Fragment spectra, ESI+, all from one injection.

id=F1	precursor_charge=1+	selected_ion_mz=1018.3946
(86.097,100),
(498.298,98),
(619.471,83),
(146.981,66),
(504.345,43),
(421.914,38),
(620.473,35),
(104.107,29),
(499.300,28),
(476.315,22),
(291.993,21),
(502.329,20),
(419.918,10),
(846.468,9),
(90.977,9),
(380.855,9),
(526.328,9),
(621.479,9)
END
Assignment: By mass alone: 104.107 C5H14NO+, 86.097 C5H12N+. Often a marker: 104.107 (choline); isomers are possible. No formula scored well. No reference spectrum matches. Eluted at 3651 s.

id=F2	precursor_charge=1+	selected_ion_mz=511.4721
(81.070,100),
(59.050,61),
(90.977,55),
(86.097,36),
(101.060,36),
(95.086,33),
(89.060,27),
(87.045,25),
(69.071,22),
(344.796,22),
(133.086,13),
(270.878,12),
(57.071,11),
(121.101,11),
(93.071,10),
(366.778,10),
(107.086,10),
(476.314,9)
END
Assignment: By mass alone: 133.086 C6H13O3+, 121.101 C9H13+, 107.086 C8H11+, 101.060 C5H9O2+, 95.086 C7H11+, 93.071 C7H9+, 89.060 C4H9O2+, 87.045 C4H7O2+, 86.097 C5H12N+, 81.070 C6H9+, 69.071 C5H9+. Often a marker: 89.060 (polyethylene glycol unit); isomers are possible. No formula scored well. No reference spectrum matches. Eluted at 3652 s.

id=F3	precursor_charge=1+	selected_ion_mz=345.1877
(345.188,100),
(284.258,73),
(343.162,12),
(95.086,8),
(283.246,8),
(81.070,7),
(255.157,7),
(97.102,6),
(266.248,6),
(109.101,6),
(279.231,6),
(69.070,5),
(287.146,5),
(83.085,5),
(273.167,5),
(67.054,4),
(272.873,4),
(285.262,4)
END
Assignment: By mass alone: 109.101 C8H13+, 97.102 C7H13+, 95.086 C7H11+, 69.070 C5H9+, 67.054 C5H7+. No formula scored well. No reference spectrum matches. Eluted at 3631 s.

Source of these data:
Sample origin: Vulcanidas insolatus
MS platform: Q Exactive
Study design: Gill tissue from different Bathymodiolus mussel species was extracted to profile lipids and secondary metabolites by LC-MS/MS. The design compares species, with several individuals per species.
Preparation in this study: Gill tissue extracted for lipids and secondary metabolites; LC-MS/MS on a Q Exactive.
Material: gill tissue
Dataset: Bathymodiolus comp
MassIVE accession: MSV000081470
